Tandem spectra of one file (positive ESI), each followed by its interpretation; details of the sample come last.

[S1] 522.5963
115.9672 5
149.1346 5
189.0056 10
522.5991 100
Ion formula probably C36H76N+. Elutes at 11.9 min.

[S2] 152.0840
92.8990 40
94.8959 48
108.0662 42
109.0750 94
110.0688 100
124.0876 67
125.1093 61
Ion formula probably C7H10N3O+. This scan alone may not settle the call. Some main peaks are unassigned, so the spectrum may be mixed. Elutes at 12.0 min.

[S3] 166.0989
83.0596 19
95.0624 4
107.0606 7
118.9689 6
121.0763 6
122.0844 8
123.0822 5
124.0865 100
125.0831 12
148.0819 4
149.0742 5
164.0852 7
C8H12N3O+; most likely C8H11N3O as [M+H]+. No structure assigned. Confidence 0.85. Elutes at 12.1 min.
Chance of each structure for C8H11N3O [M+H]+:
- N-(2,5-dimethylpyrimidin-4-yl)acetamide, CC(=O)Nc1nc(C)ncc1C (in silico) (0.09)
- CC(=O)Nc1cnc(C)nc1C (in silico) (0.04)
- CC(=O)Nc1nc(C)cnc1C (in silico) (0.04)
- not listed (0.83)
Peak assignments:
- m/z 124.0865 C6H10N3+ loss of C2H2O
- m/z 121.0763 C7H9N2+ loss of CH3NO
- m/z 107.0606 C6H7N2+ loss of C2H5NO
- m/z 95.0624 C5H7N2+ loss of C3H5NO
- m/z 83.0596 C4H7N2+ loss of C4H5NO

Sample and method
MS platform: maXis
Study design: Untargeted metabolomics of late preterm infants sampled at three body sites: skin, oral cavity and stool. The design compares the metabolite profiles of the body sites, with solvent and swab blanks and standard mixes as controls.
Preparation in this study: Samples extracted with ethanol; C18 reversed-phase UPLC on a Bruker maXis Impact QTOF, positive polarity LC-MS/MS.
Method: C18 RP-UPLC maXis Impact positive mode
Run type: standard
Material: standard mix
